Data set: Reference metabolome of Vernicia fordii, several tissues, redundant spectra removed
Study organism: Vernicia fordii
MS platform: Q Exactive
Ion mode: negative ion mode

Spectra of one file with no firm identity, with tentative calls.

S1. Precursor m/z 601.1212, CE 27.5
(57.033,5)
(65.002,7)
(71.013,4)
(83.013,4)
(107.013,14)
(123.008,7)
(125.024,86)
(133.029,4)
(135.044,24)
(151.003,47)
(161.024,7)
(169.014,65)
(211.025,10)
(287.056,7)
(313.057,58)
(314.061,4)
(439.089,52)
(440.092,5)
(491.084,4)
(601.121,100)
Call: Tentatively Eriodictyol 7-(6-galloylglucoside), O=C(OCC1OC(Oc2cc(O)c3c(c2)OC(c2ccc(O)c(O)c2)CC3=O)C(O)C(O)C1O)c1cc(O)c(O)c(O)c1 or a related isomer (C28H26O15, [M-H]-). (p = 0.51).
Annotated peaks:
- 601.121 C28H25O15- precursor
- 491.084 C22H19O13-
- 439.089 C19H19O12-
- 313.057 C13H13O9-
- 287.056 C15H11O6-
- 211.025 C9H7O6-
- 169.014 C7H5O5-
- 161.024 C9H5O3-
- 135.044 C8H7O2-
- 125.024 C6H5O3-

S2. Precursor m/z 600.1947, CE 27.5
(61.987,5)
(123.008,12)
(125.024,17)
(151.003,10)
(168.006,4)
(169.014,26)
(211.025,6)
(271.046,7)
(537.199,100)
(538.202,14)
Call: Tentative composition C26H34NO15-.

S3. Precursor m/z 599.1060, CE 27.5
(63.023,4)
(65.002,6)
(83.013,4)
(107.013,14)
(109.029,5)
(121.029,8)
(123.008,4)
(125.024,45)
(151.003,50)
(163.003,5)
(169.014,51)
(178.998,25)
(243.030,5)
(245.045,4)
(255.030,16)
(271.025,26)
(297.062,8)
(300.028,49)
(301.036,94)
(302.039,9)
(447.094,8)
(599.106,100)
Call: Likely 2''-O-Galloylquercitrin, CC1OC(Oc2c(-c3ccc(O)c(O)c3)oc3cc(O)cc(O)c3c2=O)C(OC(=O)c2cc(O)c(O)c(O)c2)C(O)C1O or a close isomer (C28H24O15, [M-H]-). Class: Flavonoids. (p = 0.89).
Annotated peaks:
- 599.106 C28H23O15- precursor
- 447.094 C21H19O11-
- 301.036 C15H9O7-
- 300.028 C15H8O7-•
- 297.062 C13H13O8-
- 245.045 C13H9O5-
- 243.030 C13H7O5-
- 169.014 C7H5O5-
- 125.024 C6H5O3-
- 121.029 C7H5O2-
- 109.029 C6H5O2-
Possible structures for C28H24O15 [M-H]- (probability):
- 3''-Galloylquercitrin, CC1OC(Oc2c(-c3ccc(O)c(O)c3)oc3cc(O)cc(O)c3c2=O)C(O)C(OC(=O)c2cc(O)c(O)c(O)c2)C1O: 0.08
- 2''-O-Galloylquercitrin, CC1OC(Oc2c(-c3ccc(O)c(O)c3)oc3cc(O)cc(O)c3c2=O)C(OC(=O)c2cc(O)c(O)c(O)c2)C(O)C1O: 0.06
- something else: 0.86

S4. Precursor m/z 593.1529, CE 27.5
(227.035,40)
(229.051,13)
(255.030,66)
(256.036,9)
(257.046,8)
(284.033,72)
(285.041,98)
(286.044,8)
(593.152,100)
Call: Tentatively kaempferol-3-O-rutinoside, CC1OC(OCC2OC(Oc3c(-c4ccc(O)cc4)oc4cc(O)cc(O)c4c3=O)C(O)C(O)C2O)C(O)C(O)C1O or a related isomer (C27H30O15, [M-H]-). Class: Flavonoids. (p = 0.67).
Annotated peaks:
- 593.152 C27H29O15- precursor
- 285.041 C15H9O6-
- 284.033 C15H8O6-•
- 257.046 C14H9O5-
- 229.051 C13H9O4-
- 227.035 C13H7O4-
Possible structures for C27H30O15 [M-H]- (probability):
- kaempferol-3-O-rutinoside, CC1OC(OCC2OC(Oc3c(-c4ccc(O)cc4)oc4cc(O)cc(O)c4c3=O)C(O)C(O)C2O)C(O)C(O)C1O: 0.67
- Kaempferol-3-O-glucoside-3''-rhamnoside, CC1OC(OC2C(O)C(CO)OC(Oc3c(-c4ccc(O)cc4)oc4cc(O)cc(O)c4c3=O)C2O)C(O)C(O)C1O: 0.03
- Kaempferol-7-O-neohesperidoside, CC1OC(OC2C(Oc3c(-c4ccc(O)cc4)oc4cc(O)cc(O)c4c3=O)OC(CO)C(O)C2O)C(O)C(O)C1O: 0.03
- something else: 0.27

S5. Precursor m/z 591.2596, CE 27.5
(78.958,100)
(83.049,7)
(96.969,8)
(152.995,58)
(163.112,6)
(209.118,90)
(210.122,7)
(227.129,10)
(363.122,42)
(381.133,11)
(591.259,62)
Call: Tentative composition C27H44O12P-. (p = 0.51).
Annotated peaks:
- 591.259 C27H44O12P- precursor
- 381.133 C15H26O9P-
- 363.122 C15H24O8P-
- 227.129 C12H19O4-
- 209.118 C12H17O3-
- 163.112 C11H15O-
- 152.995 C3H6O5P-

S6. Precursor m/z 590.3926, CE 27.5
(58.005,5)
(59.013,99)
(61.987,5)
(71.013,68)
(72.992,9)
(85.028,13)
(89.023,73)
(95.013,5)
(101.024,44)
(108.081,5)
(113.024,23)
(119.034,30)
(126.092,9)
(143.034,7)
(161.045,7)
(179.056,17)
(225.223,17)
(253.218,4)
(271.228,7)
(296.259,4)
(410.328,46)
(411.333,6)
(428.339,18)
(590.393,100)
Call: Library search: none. No formula scored well. Precursor loses C6H10O5 to 428.339, C6H12O6 to 410.328.

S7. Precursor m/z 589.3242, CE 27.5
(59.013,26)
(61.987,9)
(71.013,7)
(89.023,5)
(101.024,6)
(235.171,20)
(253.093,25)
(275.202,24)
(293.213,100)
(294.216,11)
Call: A weak lead: MGMG 19:3;O, C28H48O10, [M+HCOO]-. (p = 0.54).
Annotated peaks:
- 293.213 C18H29O3-
- 275.202 C18H27O2-
- 253.093 C9H17O8-
- 235.171 C15H23O2-
- 101.024 C4H5O3-

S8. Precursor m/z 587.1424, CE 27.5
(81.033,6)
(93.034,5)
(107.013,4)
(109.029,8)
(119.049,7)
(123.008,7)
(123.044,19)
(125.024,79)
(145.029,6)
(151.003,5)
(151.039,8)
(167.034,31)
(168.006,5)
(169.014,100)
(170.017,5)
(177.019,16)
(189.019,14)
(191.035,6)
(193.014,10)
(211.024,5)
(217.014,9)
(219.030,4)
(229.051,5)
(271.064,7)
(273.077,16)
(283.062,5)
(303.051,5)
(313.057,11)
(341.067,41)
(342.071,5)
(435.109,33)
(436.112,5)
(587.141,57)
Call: Tentatively O=C(OCC1OC(Oc2cc(O)c(C(=O)CCc3ccc(O)cc3)c(O)c2)C(O)C(O)C1O)c1cc(O)c(O)c(O)c1 or a related isomer (C28H28O14, [M-H]-). (p = 0.56).
Annotated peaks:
- 587.141 C28H27O14- precursor
- 435.109 C24H19O8-
- 341.067 C18H13O7-
- 313.057 C13H13O9-
- 303.051 C15H11O7-
- 283.062 C16H11O5-
- 273.077 C15H13O5-
- 229.051 C13H9O4-
- 219.030 C11H7O5-
- 211.024 C9H7O6-
- 193.014 C9H5O5-
- 191.035 C10H7O4-
- 177.019 C9H5O4-
- 169.014 C7H5O5-
- 167.034 C8H7O4-
- 151.039 C8H7O3-
- 145.029 C9H5O2-
- 125.024 C6H5O3-
- 123.044 C7H7O2-
- 93.034 C6H5O-

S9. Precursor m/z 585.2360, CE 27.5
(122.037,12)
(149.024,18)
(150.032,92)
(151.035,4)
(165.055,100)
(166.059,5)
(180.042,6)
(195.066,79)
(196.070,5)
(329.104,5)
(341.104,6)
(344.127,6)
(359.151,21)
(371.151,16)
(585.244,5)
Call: Tentatively COc1cc(C(O)C(CO)Oc2c(OC)cc(C3Oc4c(OC)cc(CCCO)cc4C3CO)cc2OC)ccc1O or a related isomer (C31H38O11, [M-H]-). (p = 0.51).
Annotated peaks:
- 371.151 C21H23O6-
- 359.151 C20H23O6-
- 341.104 C19H17O6-
- 329.104 C18H17O6-
- 195.066 C10H11O4-
- 165.055 C9H9O3-
- 150.032 C8H6O3-•
- 149.024 C8H5O3-
- 122.037 C7H6O2-•
Possible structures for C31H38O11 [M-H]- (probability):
- COc1cc(C(O)C(CO)Oc2c(OC)cc(C3Oc4c(OC)cc(CCCO)cc4C3CO)cc2OC)ccc1O: 0.28
- something else: 0.72

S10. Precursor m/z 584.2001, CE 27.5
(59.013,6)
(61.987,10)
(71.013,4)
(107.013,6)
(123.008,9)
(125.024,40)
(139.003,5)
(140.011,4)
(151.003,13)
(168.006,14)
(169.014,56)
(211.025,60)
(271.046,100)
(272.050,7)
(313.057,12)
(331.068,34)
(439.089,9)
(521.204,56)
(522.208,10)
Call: C26H34NO14-; most likely C26H35NO14 as [M-H]-. No structure assigned. (p = 0.86).
Annotated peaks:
- 439.089 C19H19O12-
- 331.068 C13H15O10-
- 313.057 C13H13O9-
- 271.046 C11H11O8-
- 211.025 C9H7O6-
- 169.014 C7H5O5-
- 168.006 C7H4O5-•
- 125.024 C6H5O3-

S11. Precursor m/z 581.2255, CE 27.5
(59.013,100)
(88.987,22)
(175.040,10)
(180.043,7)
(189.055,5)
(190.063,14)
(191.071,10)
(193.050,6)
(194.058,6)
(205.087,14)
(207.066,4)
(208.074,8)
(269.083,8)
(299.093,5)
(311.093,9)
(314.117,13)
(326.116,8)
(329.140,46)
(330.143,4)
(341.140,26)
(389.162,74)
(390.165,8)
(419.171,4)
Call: C28H37O13-; most likely C28H38O13 as [M-H]-. No structure assigned. (p = 0.91).
Annotated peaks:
- 419.171 C22H27O8-
- 389.162 C21H25O7-
- 341.140 C20H21O5-
- 329.140 C19H21O5-
- 314.117 C18H18O5-•
- 311.093 C18H15O5-
- 299.093 C17H15O5-
- 269.083 C16H13O4-
- 207.066 C11H11O4-
- 205.087 C12H13O3-
- 193.050 C10H9O4-
- 191.071 C11H11O3-
- 190.063 C11H10O3-•
- 189.055 C11H9O3-
- 175.040 C10H7O3-

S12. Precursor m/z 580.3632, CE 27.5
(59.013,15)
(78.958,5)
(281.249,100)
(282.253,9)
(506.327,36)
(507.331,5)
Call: A weak lead: LPC 18:1, C26H52NO7P, [M+CH3COO]-. (p = 0.58).
Annotated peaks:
- 506.327 C25H49NO7P- (loss of C3H6O2)
- 281.249 C18H33O2-

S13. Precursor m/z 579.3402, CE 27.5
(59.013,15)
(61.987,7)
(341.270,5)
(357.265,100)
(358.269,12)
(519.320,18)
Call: Tentative composition C28H51O12-. (p = 0.65).
Annotated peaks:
- 519.320 C26H47O10- (loss of C2H4O2)
- 357.265 C20H37O5-
- 341.270 C20H37O4-

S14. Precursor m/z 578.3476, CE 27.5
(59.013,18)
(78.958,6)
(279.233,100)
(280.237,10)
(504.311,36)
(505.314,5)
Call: A weak lead: LPC 18:2, C26H50NO7P, [M+CH3COO]-. (p = 0.50).
Annotated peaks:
- 504.311 C25H47NO7P- (loss of C3H6O2)
- 279.233 C18H31O2-

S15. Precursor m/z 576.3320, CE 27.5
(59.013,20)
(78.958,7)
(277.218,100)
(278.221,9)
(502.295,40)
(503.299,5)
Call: C28H51NO9P-; most likely C26H48NO7P as [M+CH3COO]-. No structure assigned. (p = 0.85).
Annotated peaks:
- 502.295 C25H45NO7P- (loss of C3H6O2)
- 277.218 C18H29O2-

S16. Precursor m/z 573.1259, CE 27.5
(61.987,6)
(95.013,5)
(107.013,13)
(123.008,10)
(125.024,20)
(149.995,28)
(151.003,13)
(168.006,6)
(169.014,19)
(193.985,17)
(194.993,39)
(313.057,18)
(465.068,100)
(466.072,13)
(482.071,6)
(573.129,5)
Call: Tentative composition C27H25O14-. (p = 0.53).
Annotated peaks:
- 573.129 C27H25O14- precursor
- 465.068 C20H17O13-
- 313.057 C13H13O9-
- 169.014 C7H5O5-
- 125.024 C6H5O3-
